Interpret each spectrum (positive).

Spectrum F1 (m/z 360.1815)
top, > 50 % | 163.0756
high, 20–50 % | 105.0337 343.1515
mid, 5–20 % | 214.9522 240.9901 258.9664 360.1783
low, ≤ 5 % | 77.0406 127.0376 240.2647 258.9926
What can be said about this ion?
[M+NH4]+ of C20H22O5; a weak lead is Di(propylene glycol) dibenzoate, CC(COCC(C)OC(=O)c1ccccc1)OC(=O)c1ccccc1 or something close to it. Confidence 0.57. RT = 1.1 min.
Assigned peaks: 105.0337 C7H5O+; 163.0756 C10H11O2+; 360.1783 precursor
Structure candidates for C20H22O5 [M+NH4]+, most likely first: Di(propylene glycol) dibenzoate, CC(COCC(C)OC(=O)c1ccccc1)OC(=O)c1ccccc1 (40%); 3-(3-benzoyloxypropoxy)propyl benzoate, O=C(OCCCOCCCOC(=O)c1ccccc1)c1ccccc1 (8%); 2-(2-benzoyloxypropoxy)propyl benzoate, CC(COC(=O)c1ccccc1)OCC(C)OC(=O)c1ccccc1 (4%); 2-(1-benzoyloxypropan-2-yloxy)propyl benzoate, CC(COC(=O)c1ccccc1)OC(C)COC(=O)c1ccccc1 (3%); not listed (45%)

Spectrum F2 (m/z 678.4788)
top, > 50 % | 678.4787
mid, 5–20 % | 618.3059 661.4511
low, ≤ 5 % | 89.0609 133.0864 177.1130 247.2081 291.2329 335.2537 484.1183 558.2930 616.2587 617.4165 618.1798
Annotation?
[M+NH4]+ of C35H64O11; a weak lead is CCCCCCCCCc1ccc(OCCOCCOCCOCCOCCOCCOCCOCCOCCOCCO)cc1 or something close to it. Confidence 0.52. RT = 1.4 min.
Assigned peaks: 89.0609 C4H9O2+; 133.0864 C6H13O3+; 177.1130 C8H17O4+; 291.2329 C19H31O2+; 661.4511 C35H65O11+ (loss of NH3); 678.4787 precursor
Structure candidates for C35H64O11 [M+NH4]+, most likely first: CCCCCCCCCc1ccc(OCCOCCOCCOCCOCCOCCOCCOCCOCCOCCO)cc1 (39%); CCCCCCC(C)(C)c1ccc(OCCOCCOCCOCCOCCOCCOCCOCCOCCOCCO)cc1 (7%); CC(C)CCCCCCc1ccc(OCCOCCOCCOCCOCCOCCOCCOCCOCCOCCO)cc1 (6%); CC(C)C(C)CC(C)(C)c1ccc(OCCOCCOCCOCCOCCOCCOCCOCCOCCOCCO)cc1 (5%); CCC(C)CCC(CC)c1ccc(OCCOCCOCCOCCOCCOCCOCCOCCOCCOCCO)cc1 (5%); not listed (38%)

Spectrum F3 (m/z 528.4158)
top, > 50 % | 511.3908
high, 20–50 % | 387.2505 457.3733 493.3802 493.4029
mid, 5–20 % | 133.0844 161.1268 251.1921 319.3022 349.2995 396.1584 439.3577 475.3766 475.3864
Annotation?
Mass differences fit NH3 to 511.3908, H2O + NH3 to 493.3802. RT = 1.2 min

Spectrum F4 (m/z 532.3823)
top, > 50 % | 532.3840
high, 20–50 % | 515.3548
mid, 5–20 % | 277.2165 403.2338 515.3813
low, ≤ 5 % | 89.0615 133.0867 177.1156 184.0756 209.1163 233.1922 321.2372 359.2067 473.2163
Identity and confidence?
Composition C28H54NO8+; not identified further. Class: Benzene and substituted derivatives. A better scan would help confirm this. Confidence 0.96. RT = 1.2 min.
Assigned peaks: 184.0756 C12H10NO+; 209.1163 C12H17O3+; 233.1922 C16H25O+; 277.2165 C18H29O2+; 359.2067 C18H31O7+; 403.2338 C20H35O8+; 532.3840 precursor

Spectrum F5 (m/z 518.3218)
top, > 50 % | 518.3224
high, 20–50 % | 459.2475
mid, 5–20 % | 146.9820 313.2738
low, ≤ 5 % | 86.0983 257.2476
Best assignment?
Tentatively the lipid LPC 16:0 (C24H50NO7P, [M+Na]+). Confidence 0.63. RT = 1.5 min.
Assigned peaks: 146.9820 C2H5NaO4P+; 313.2738 C19H37O3+; 459.2475 C21H41NaO7P+ (loss of C3H9N); 518.3224 precursor

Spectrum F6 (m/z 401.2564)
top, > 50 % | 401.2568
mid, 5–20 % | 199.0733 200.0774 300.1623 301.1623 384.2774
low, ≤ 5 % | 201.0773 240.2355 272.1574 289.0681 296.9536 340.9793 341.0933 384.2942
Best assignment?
Tentative composition C18H40O7P+. The selected precursor is its M+2 isotope peak. RT = 1.2 min

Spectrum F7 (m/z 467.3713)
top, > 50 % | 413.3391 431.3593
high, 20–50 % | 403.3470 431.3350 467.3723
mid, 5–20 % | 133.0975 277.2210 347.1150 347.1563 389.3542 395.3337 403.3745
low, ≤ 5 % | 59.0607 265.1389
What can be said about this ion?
Tentative composition C28H51O5+. A better scan would help confirm this. RT = 1.1 min

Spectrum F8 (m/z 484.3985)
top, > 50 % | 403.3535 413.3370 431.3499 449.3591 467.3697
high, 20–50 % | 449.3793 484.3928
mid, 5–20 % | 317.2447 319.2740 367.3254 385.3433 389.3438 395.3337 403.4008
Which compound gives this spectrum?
No annotation. RT = 1.1 min

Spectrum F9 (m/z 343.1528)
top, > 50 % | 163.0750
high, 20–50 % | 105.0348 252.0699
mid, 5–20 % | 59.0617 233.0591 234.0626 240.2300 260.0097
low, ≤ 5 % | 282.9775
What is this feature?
Tentatively Di(propylene glycol) dibenzoate, CC(COCC(C)OC(=O)c1ccccc1)OC(=O)c1ccccc1 (C20H22O5, [M+H]+). Class: Benzene and substituted derivatives. A better scan would help confirm this. Confidence 0.57. RT = 1.0 min.
Assigned peaks: 105.0348 C7H5O+; 163.0750 C10H11O2+
Structure candidates for C20H22O5 [M+H]+, most likely first: Di(propylene glycol) dibenzoate, CC(COCC(C)OC(=O)c1ccccc1)OC(=O)c1ccccc1 (57%); 2-(2-benzoyloxypropoxy)propyl benzoate, CC(COC(=O)c1ccccc1)OCC(C)OC(=O)c1ccccc1 (10%); 3-(3-benzoyloxypropoxy)propyl benzoate, O=C(OCCCOCCCOC(=O)c1ccccc1)c1ccccc1 (9%); 2-(1-benzoyloxypropan-2-yloxy)propyl benzoate, CC(COC(=O)c1ccccc1)OC(C)COC(=O)c1ccccc1 (8%); not listed (16%)

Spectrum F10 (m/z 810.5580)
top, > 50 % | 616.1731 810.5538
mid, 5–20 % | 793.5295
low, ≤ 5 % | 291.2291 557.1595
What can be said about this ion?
Ion C41H80NO14+, likely [M+NH4]+ of C41H76O14; structure open. RT = 1.3 min

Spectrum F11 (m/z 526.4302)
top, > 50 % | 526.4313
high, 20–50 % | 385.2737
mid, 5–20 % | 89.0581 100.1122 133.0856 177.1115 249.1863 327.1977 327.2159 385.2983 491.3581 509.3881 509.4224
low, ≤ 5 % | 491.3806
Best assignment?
Tentative composition C27H60NO8+. This spectrum alone may not be enough to confirm it. RT = 1.2 min

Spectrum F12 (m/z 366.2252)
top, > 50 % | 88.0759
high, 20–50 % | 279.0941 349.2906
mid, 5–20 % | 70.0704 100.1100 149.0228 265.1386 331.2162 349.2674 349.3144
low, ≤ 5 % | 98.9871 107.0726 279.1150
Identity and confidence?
Tentative composition C20H32NO5+. Confidence 0.53. RT = 1.2 min.
Assigned peaks: 88.0759 C4H10NO+; 149.0228 C8H5O3+

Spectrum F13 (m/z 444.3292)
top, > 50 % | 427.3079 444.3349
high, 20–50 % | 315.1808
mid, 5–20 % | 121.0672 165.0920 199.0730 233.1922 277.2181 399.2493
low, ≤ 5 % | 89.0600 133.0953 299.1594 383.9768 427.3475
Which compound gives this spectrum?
Tentative composition C24H46NO6+. This spectrum alone may not be enough to confirm it. Confidence 0.56. RT = 1.3 min.
Assigned peaks: 165.0920 C10H13O2+; 315.1808 C16H27O6+; 427.3079 C24H43O6+ (loss of NH3); 444.3349 precursor
Structure candidates for C24H42O6 [M+NH4]+, most likely first: CC(C)(C)CC(C)(C)c1ccc(OCCOCCOCCOCCOCCO)cc1 (39%); not listed (61%)

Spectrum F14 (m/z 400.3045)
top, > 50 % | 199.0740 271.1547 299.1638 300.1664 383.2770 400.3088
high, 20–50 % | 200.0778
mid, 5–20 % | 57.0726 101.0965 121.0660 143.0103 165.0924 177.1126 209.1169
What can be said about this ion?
Tentative composition C22H42NO5+. RT = 1.3 min

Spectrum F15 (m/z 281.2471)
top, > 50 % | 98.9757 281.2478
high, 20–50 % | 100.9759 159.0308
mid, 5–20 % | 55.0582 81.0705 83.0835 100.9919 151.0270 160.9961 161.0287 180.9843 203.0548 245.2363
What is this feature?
Tentative composition C18H33O2+. RT = 1.1 min

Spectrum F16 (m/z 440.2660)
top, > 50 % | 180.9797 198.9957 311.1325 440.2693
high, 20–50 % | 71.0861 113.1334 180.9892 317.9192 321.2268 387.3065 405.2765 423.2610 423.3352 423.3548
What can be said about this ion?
Tentative composition C20H42NO7S+. RT = 1.0 min

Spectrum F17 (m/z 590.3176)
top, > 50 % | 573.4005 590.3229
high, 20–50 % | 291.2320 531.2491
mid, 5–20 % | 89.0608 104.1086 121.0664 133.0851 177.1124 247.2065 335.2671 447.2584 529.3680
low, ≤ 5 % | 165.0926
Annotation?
Mass differences fit C3H9N to 531.2491. Low-mass fragments fit 165.0926 C10H13O2+, 89.0608 C4H9O2+. RT = 1.4 min

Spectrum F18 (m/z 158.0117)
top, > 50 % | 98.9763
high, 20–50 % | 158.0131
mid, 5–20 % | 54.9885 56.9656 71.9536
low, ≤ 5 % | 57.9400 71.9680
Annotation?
Likely inorganic or metal-containing ion. Confidence 0.80. RT = 1.1 min

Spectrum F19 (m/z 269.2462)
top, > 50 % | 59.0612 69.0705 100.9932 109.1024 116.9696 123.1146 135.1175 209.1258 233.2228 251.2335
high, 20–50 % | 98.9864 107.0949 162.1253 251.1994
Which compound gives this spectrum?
Tentative composition C17H33O2+. RT = 1.1 min

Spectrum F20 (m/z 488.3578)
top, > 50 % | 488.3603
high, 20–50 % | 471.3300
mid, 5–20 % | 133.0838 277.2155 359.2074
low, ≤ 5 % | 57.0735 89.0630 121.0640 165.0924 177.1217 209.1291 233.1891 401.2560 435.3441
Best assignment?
Tentative composition C26H50NO7+. This spectrum alone may not be enough to confirm it. Confidence 0.60. RT = 1.2 min.
Assigned peaks: 121.0640 C8H9O+; 165.0924 C10H13O2+; 233.1891 C16H25O+; 359.2074 C18H31O7+; 401.2560 C21H37O7+ (loss of C5H13N); 471.3300 C26H47O7+ (loss of NH3); 488.3603 precursor
Structure candidates for C26H46O7 [M+NH4]+, most likely first: CC(C)(C)CC(C)(C)c1ccc(OCCOCCOCCOCCOCCOCCO)cc1 (38%); not listed (62%)

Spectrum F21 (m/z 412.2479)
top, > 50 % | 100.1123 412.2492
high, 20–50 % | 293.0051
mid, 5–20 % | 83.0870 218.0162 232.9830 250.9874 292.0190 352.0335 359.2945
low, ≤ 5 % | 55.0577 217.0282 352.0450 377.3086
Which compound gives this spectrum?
Formula candidates: C25H34NO4+, score 0.08. Low-mass fragments fit 100.1123 C6H14N+. RT = 1.1 min

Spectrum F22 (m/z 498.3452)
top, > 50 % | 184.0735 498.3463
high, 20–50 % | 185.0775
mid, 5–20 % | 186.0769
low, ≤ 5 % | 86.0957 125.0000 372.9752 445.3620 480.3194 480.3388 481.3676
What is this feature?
Tentative composition C24H51NO7P+. The selected precursor is its M+2 isotope peak. Confidence 0.81. RT = 1.5 min

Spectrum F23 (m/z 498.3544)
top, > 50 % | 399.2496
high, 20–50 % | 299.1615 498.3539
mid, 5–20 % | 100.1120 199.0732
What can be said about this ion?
Formula candidates: C24H53NO7P+, score 0.42. Low-mass fragments fit 100.1120 C6H14N+. RT = 1.3 min

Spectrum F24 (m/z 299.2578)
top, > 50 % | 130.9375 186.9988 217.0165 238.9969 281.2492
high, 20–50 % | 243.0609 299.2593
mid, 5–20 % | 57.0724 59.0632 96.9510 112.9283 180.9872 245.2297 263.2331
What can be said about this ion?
Tentative composition C18H35O3+. Much of the strong signal is not assigned to this ion. RT = 1.1 min

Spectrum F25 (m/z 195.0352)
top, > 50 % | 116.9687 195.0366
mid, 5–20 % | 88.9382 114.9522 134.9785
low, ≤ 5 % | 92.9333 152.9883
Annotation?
Likely inorganic or metal-containing ion. Confidence 0.80. RT = 1.3 min

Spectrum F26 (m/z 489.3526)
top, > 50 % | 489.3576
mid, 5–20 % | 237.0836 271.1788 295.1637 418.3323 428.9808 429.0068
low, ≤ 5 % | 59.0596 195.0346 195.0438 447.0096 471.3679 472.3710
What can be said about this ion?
Tentative composition C28H50NaO5+. Another ion of the same compound would help confirm this. RT = 1.1 min

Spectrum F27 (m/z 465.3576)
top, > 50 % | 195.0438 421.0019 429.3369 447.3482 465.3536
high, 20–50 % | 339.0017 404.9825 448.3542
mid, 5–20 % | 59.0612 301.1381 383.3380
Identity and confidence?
Tentative composition C28H49O5+. RT = 1.2 min

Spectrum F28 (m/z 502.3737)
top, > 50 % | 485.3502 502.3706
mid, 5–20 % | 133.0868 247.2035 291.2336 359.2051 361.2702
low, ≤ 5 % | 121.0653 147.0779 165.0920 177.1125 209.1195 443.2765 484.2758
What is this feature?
Mass differences fit NH3 to 485.3502. Low-mass fragments fit 133.0868 C6H13O3+. RT = 1.5 min

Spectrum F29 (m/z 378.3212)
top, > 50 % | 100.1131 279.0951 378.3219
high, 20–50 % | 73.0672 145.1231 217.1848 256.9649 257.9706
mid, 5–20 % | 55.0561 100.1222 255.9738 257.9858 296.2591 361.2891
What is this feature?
Low-mass fragments fit 145.1231 C8H17O2+, 100.1131 C6H14N+. RT = 1.1 min

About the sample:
Organism or sample type: Homo sapiens
Sample: material: blood plasma; time: about 3 weeks, before tenth ECT; method: QTOF positive mode; treatment: electroconvulsive therapy; clinical group: treatment-resistant depression
Study: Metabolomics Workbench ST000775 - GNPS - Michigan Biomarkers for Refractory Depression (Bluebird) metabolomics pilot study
